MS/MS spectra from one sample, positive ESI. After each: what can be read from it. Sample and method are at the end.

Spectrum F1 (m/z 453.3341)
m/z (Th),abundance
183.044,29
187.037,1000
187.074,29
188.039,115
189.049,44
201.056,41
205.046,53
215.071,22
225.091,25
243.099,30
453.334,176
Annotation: Tentative composition C28H46NaO3+. Estimated probability 0.58. RT 640 s.
Assigned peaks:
187.037 = C9H8NaO3+
453.334 = C28H46NaO3+ precursor
Chance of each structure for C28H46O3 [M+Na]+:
Cc1c(O)cc2c(c1C=O)OC(C)(CCCC(C)CCCC(C)CCCC(C)C)CC2, p=11%
Cc1cc(O)c(C=O)c2c1OC(C)(CCCC(C)CCCC(C)CCCC(C)C)CC2, p=10%
CC(=O)c1c(O)ccc2c1OC(C)(CCCC(C)CCCC(C)CCCC(C)C)CC2, p=6%
CC(=O)c1cc2c(cc1O)OC(C)(CCCC(C)CCCC(C)CCCC(C)C)CC2, p=4%
none of these, p=69%

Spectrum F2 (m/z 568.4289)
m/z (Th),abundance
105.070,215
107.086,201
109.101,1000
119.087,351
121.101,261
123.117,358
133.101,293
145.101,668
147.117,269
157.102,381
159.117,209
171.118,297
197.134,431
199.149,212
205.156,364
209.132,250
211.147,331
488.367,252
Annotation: Low-mass fragments fit 147.117 C11H15+, 145.101 C11H13+, 133.101 C10H13+, 123.117 C9H15+, 121.101 C9H13+, 109.101 C8H13+, 105.070 C8H9+. No formula scored well. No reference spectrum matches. RT 642 s.

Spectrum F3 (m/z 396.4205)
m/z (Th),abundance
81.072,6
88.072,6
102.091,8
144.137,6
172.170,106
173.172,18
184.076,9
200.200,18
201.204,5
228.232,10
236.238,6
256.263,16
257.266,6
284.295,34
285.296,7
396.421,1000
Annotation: Tentatively N-octyloctadecanamide, CCCCCCCCCCCCCCCCCC(=O)NCCCCCCCC or a related isomer (C26H53NO, [M+H]+). Class: Fatty Acyls. Estimated probability 0.52. RT 650 s.
Assigned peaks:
102.091 = C5H12NO+
172.170 = C10H22NO+
200.200 = C12H26NO+ loss of C14H28
228.232 = C14H30NO+ loss of C12H24
256.263 = C16H34NO+ loss of C10H20
284.295 = C18H38NO+ loss of C8H16
396.421 = C26H54NO+ precursor
Chance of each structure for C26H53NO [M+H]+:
N-octyloctadecanamide, CCCCCCCCCCCCCCCCCC(=O)NCCCCCCCC, p=13%
N-hexadecyldecanamide, CCCCCCCCCCCCCCCCNC(=O)CCCCCCCCC, p=12%
16-methyl-N-octylheptadecanamide, CCCCCCCCNC(=O)CCCCCCCCCCCCCCC(C)C, p=7%
N,N-dioctyldecanamide, CCCCCCCCCC(=O)N(CCCCCCCC)CCCCCCCC, p=4%
none of these, p=64%

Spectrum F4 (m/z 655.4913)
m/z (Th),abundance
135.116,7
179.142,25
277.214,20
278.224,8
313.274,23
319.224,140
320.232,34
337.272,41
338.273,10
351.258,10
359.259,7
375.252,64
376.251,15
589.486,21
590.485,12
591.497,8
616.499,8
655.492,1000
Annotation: C39H68NaO6+; most likely C39H68O6 as [M+Na]+. No structure assigned. Estimated probability 0.74. RT 651 s.
Assigned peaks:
135.116 = C10H15+
277.214 = C16H30NaO2+
313.274 = C19H37O3+
319.224 = C18H32NaO3+
655.492 = C39H68NaO6+ precursor

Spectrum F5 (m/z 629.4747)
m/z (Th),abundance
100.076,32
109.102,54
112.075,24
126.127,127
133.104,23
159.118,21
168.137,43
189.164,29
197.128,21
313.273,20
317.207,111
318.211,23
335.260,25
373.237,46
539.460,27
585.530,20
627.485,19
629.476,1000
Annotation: Low-mass fragments fit 126.127 C8H16N+, 100.076 C5H10NO+. No formula scored well. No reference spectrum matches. RT 652 s.

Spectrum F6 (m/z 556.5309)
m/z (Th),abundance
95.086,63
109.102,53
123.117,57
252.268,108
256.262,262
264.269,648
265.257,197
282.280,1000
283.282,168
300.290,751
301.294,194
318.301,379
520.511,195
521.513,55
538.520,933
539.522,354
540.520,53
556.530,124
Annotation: Composition C34H70NO4+; not identified further. Estimated probability 1.00. RT 658 s.
Assigned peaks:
95.086 = C7H11+
109.102 = C8H13+
123.117 = C9H15+
252.268 = C17H34N+
256.262 = C16H34NO+
264.269 = C18H34N+
300.290 = C18H38NO2+
538.520 = C34H68NO3+ loss of H2O
556.530 = C34H70NO4+ precursor

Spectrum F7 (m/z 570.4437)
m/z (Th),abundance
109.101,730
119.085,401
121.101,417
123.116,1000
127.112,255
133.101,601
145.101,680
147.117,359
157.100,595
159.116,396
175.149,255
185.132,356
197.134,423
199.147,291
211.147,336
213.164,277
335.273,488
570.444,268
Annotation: Low-mass fragments fit 157.100 C12H13+, 147.117 C11H15+, 145.101 C11H13+, 133.101 C10H13+, 127.112 C8H15O+, 123.116 C9H15+, 121.101 C9H13+, 119.085 C9H11+, 109.101 C8H13+. No formula scored well. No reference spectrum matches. RT 666 s.

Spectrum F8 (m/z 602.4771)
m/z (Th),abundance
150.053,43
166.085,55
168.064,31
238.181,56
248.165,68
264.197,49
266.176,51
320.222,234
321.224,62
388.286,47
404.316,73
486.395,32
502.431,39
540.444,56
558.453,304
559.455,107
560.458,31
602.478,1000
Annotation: Tentative composition C37H64NO5+. A better scan would help confirm this. Estimated probability 0.76. RT 670 s.
Assigned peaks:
166.085 = C9H12NO2+
168.064 = C8H10NO3+
238.181 = C14H24NO2+
248.165 = C15H22NO2+
320.222 = C19H30NO3+
404.316 = C25H42NO3+ loss of C12H22O2
486.395 = C31H52NO3+ loss of C6H12O2
558.453 = C35H60NO4+ loss of C2H4O
602.478 = C37H64NO5+ precursor

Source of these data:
Source given for the study: food metagenome
Mass spectrometer: maXis
Extract: ethanol
Material: Carrot_juice
Method: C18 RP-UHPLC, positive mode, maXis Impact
Project: GFOP - Food - Plate8 normalLQ
Accession: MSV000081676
